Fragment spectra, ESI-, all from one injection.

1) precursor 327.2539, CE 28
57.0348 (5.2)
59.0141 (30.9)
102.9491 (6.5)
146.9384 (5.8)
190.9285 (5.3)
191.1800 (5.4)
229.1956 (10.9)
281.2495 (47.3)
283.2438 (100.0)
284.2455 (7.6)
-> Composition C19H35O4-; not identified further. The spectrum may be mixed. Elutes at 14.6 min.

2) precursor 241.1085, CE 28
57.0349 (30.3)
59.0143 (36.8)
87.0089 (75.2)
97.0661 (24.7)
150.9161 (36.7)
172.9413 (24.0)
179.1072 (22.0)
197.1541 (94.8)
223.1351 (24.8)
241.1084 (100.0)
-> Ion formula probably C12H17O5-. Estimated probability 0.51. The spectrum may be mixed. Elutes at 14.6 min.
Peak formulas, by exact mass: 57.0349 = C3H5O- (loss of C9H12O4); 59.0143 = C2H3O2- (loss of C10H14O3); 87.0089 = C3H3O3- (loss of C9H14O2); 97.0661 = C6H9O- (loss of C6H8O4); 179.1072 = C11H15O2- (loss of CH2O3); 241.1084 = C12H17O5- (precursor)

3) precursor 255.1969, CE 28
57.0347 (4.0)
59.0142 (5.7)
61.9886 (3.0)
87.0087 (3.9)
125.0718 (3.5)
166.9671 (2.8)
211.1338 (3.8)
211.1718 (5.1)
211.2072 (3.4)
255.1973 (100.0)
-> Ion formula probably C15H27O3-. Estimated probability 0.58. The spectrum may be mixed. Elutes at 14.6 min.
Peak formulas, by exact mass: 57.0347 = C3H5O- (loss of C12H22O2); 59.0142 = C2H3O2- (loss of C13H24O); 87.0087 = C3H3O3- (loss of C12H24); 211.1338 = C12H19O3- (loss of C3H8); 211.2072 = C14H27O- (loss of CO2); 255.1973 = C15H27O3- (precursor)

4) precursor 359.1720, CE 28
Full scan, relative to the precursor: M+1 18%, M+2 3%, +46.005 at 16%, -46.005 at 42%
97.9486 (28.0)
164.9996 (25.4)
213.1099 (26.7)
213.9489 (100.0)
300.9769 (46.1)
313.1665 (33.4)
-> Ion formula probably C17H27O8-. A better scan would help confirm this. Some main peaks are unassigned, so the spectrum may be mixed. Elutes at 14.6 min.

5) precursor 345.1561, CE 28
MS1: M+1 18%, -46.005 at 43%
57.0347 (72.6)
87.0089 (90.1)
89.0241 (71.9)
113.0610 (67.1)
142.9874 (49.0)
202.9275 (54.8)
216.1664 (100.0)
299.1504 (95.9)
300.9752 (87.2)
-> Ion formula probably C16H25O8-. Estimated probability 0.74. Elutes at 14.7 min.
Peak formulas, by exact mass: 57.0347 = C3H5O-; 87.0089 = C3H3O3-; 89.0241 = C3H5O3-; 113.0610 = C6H9O2-; 299.1504 = C15H23O6- (loss of CH2O2)

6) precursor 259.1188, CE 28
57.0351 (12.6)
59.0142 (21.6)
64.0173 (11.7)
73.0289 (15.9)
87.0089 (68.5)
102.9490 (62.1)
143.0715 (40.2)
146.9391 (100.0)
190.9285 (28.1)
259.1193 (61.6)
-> Ion formula probably C12H19O6-. Another ion of the same compound would help confirm this. The spectrum may be mixed. Elutes at 14.7 min.

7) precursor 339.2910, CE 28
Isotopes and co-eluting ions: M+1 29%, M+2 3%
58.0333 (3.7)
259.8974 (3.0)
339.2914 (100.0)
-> Ion formula probably C21H39O3-. A better scan would help confirm this. Elutes at 14.7 min.

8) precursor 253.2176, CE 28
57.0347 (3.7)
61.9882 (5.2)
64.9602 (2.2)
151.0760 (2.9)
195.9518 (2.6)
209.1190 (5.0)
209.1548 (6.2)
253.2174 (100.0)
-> Composition C16H29O2-; not identified further. The spectrum may be mixed. Elutes at 14.7 min.

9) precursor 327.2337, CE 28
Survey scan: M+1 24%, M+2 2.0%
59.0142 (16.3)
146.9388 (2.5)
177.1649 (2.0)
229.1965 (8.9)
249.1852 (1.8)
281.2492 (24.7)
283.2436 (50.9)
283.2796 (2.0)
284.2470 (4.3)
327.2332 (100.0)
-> C22H31O2-; most likely C22H32O2 as [M-H]-. No structure assigned. Class: Fatty Acyls. Estimated probability 0.96. Elutes at 14.7 min.
Peak formulas, by exact mass: 59.0142 = C2H3O2-; 229.1965 = C17H25- (loss of C5H6O2); 283.2436 = C21H31- (loss of CO2); 327.2332 = C22H31O2- (precursor)

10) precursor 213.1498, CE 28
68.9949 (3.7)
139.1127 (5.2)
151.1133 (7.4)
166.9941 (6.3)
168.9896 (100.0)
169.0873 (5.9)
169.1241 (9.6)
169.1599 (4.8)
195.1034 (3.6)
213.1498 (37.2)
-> Composition C12H21O3-; not identified further. Some main peaks are unassigned, so the spectrum may be mixed. The spectrum may be mixed. Elutes at 14.7 min.

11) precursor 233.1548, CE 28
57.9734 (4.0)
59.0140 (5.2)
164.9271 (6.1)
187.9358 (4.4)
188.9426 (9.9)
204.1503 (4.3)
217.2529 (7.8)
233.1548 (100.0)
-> Ion formula probably C15H21O2-. A better scan would help confirm this. The spectrum may be mixed. Elutes at 14.7 min.

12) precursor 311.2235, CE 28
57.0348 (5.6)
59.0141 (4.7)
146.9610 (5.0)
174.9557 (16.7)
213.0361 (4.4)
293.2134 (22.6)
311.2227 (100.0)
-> Ion formula probably C18H31O4-. Estimated probability 0.54. The spectrum may be mixed. Elutes at 14.7 min.
Peak formulas, by exact mass: 57.0348 = C3H5O-; 59.0141 = C2H3O2-; 293.2134 = C18H29O3- (loss of H2O); 311.2227 = C18H31O4- (precursor)

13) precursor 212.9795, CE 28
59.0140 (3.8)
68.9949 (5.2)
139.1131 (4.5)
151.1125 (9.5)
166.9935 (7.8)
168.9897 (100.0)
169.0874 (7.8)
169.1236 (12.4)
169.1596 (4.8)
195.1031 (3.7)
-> Tentatively PFBA, O=C(O)C(F)(F)C(F)(F)C(F)(F)F (C4HF7O2, [M-H]-). Class: Alkyl halides. Estimated probability 0.56. The spectrum may be mixed. Elutes at 14.7 min.
Peak formulas, by exact mass: 168.9897 = C3F7- (loss of CO2)
Structure candidates for C4HF7O2 [M-H]-, most likely first: PFBA, O=C(O)C(F)(F)C(F)(F)C(F)(F)F, p=0.56; something else, p=0.44

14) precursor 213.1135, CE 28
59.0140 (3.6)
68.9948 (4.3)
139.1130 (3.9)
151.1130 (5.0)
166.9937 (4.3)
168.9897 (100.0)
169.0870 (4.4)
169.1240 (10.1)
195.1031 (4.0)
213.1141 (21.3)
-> Composition C11H17O4-; not identified further. A better scan would help confirm this. Some main peaks are unassigned, so the spectrum may be mixed. The spectrum may be mixed. Elutes at 14.7 min.

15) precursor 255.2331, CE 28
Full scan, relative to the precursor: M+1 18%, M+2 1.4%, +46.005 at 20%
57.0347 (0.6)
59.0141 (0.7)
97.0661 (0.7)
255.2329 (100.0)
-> C16H31O2-; most likely C16H32O2 as [M-H]-. No structure assigned. Estimated probability 0.85. Elutes at 14.7 min.
Peak formulas, by exact mass: 57.0347 = C3H5O- (loss of C13H26O); 59.0141 = C2H3O2- (loss of C14H28); 97.0661 = C6H9O- (loss of C10H22O); 255.2329 = C16H31O2- (precursor)

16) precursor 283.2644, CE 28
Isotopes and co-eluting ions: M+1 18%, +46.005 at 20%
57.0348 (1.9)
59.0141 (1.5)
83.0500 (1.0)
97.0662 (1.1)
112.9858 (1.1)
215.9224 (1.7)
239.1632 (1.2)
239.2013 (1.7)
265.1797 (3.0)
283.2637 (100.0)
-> Composition C18H35O2-; not identified further. A better scan would help confirm this. Elutes at 14.7 min.

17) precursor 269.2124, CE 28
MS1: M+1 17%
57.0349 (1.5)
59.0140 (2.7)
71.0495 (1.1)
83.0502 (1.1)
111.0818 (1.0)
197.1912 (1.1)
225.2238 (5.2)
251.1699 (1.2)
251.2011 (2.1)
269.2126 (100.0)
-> Composition C16H29O3-; not identified further. Class: Fatty Acyls. Estimated probability 1.00. Elutes at 14.7 min.
Peak formulas, by exact mass: 57.0349 = C3H5O-; 59.0140 = C2H3O2-; 71.0495 = C4H7O- (loss of C12H22O2); 83.0502 = C5H7O- (loss of C11H22O2); 111.0818 = C7H11O- (loss of C9H18O2); 197.1912 = C13H25O- (loss of C3H4O2); 251.2011 = C16H27O2- (loss of H2O); 269.2126 = C16H29O3- (precursor)

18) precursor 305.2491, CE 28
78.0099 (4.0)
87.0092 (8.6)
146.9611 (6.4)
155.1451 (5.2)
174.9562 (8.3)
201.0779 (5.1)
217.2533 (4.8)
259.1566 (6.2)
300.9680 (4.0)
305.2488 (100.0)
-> Ion formula probably C20H33O2-. The spectrum may be mixed. Elutes at 14.7 min.

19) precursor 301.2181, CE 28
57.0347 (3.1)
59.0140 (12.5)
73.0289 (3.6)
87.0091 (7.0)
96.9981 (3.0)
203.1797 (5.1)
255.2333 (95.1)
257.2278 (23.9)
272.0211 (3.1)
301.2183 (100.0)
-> Composition C20H29O2-; not identified further. The spectrum may be mixed. Elutes at 14.7 min.

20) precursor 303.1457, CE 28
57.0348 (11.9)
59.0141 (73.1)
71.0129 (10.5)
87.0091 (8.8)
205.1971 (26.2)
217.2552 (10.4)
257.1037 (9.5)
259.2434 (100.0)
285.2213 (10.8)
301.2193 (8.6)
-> Ion formula probably C14H23O7-. Another ion of the same compound would help confirm this. The spectrum may be mixed. Elutes at 14.8 min.

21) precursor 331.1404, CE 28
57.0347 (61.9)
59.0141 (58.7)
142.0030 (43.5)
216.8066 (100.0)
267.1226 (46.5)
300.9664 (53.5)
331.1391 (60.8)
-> Ion formula probably C15H23O8-. The spectrum may be mixed. Elutes at 14.8 min.

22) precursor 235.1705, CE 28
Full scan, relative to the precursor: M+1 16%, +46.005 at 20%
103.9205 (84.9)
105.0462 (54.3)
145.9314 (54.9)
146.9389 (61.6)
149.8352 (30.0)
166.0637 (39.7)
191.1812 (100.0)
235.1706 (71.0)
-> C15H23O2-; most likely C15H24O2 as [M-H]-. No structure assigned. Some main peaks are unassigned, so the spectrum may be mixed. Elutes at 14.8 min.

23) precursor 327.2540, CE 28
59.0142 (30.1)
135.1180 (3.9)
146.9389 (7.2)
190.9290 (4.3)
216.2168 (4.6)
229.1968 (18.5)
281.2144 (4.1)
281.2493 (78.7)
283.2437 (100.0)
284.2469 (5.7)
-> Composition C19H35O4-; not identified further. Estimated probability 1.00. The spectrum may be mixed. Elutes at 14.8 min.
Peak formulas, by exact mass: 59.0142 = C2H3O2-; 229.1968 = C17H25- (loss of C2H10O4); 281.2493 = C18H33O2- (loss of CH2O2)

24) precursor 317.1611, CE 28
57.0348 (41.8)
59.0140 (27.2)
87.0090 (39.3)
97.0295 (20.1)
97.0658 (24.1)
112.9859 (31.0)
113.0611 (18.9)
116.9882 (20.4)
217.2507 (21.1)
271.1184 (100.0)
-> Ion formula probably C15H25O7-. Estimated probability 0.65. The spectrum may be mixed. Elutes at 14.8 min.
Peak formulas, by exact mass: 57.0348 = C3H5O-; 59.0140 = C2H3O2-; 87.0090 = C3H3O3-; 97.0295 = C5H5O2-; 97.0658 = C6H9O-; 113.0611 = C6H9O2-; 271.1184 = C13H19O6- (loss of C2H6O)

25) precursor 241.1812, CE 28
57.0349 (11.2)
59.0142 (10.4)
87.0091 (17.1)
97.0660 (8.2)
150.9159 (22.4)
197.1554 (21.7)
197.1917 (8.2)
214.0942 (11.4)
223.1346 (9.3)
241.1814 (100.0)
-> Ion formula probably C14H25O3-. Estimated probability 0.50. The spectrum may be mixed. Elutes at 14.8 min.
Peak formulas, by exact mass: 57.0349 = C3H5O- (loss of C11H20O2); 59.0142 = C2H3O2- (loss of C12H22O); 87.0091 = C3H3O3- (loss of C11H22); 97.0660 = C6H9O- (loss of C8H16O2); 197.1554 = C12H21O2- (loss of C2H4O); 197.1917 = C13H25O- (loss of CO2); 241.1814 = C14H25O3- (precursor)
Structure candidates for C14H26O3 [M-H]-, most likely first: Menthyl (R,S)-3-hydroxybutyrate, CC(O)CC(=O)OC1CC(C)CCC1C(C)C, p=0.30; something else, p=0.70

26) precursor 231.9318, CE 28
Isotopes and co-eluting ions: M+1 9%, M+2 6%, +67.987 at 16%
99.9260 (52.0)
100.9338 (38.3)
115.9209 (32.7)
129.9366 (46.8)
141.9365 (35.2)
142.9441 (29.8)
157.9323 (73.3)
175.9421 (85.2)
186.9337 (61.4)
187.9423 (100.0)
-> Reads as inorganic or metal-containing ion. Estimated probability 0.80. Elutes at 14.8 min.

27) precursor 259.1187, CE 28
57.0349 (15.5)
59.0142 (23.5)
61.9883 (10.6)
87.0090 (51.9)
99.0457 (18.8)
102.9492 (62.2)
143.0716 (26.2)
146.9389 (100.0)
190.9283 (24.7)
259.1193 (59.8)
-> Composition C12H19O6-; not identified further. Another ion of the same compound would help confirm this. The spectrum may be mixed. Elutes at 14.8 min.

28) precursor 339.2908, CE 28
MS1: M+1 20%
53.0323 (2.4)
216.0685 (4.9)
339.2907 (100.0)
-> Ion formula probably C21H39O3-. A better scan would help confirm this. Elutes at 14.8 min.

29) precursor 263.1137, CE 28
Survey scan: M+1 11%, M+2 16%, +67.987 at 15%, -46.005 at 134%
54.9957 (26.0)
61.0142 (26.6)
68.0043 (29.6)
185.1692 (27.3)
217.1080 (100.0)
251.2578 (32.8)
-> Composition C11H19O7-; not identified further. Elutes at 14.8 min.

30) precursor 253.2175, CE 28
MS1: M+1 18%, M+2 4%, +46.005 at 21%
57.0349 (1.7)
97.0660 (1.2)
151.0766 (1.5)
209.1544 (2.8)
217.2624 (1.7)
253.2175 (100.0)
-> C16H29O2-; most likely C16H30O2 as [M-H]-. No structure assigned. Estimated probability 0.90. Elutes at 14.8 min.
Peak formulas, by exact mass: 57.0349 = C3H5O- (loss of C13H24O); 97.0660 = C6H9O- (loss of C10H20O); 209.1544 = C13H21O2- (loss of C3H8); 253.2175 = C16H29O2- (precursor)

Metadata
Organism: Mus musculus
Instrument: Thermo Q Exactive HF hybrid Orbitrap
Preparation in this study: Liver homogenised in PBS, SPLASH internal standards, Bligh-Dyer extraction, resuspended in methanol:chloroform 9:1; Vanquish UHPLC with Q Exactive HF, data-dependent acquisition, positive and negative ESI.
Sample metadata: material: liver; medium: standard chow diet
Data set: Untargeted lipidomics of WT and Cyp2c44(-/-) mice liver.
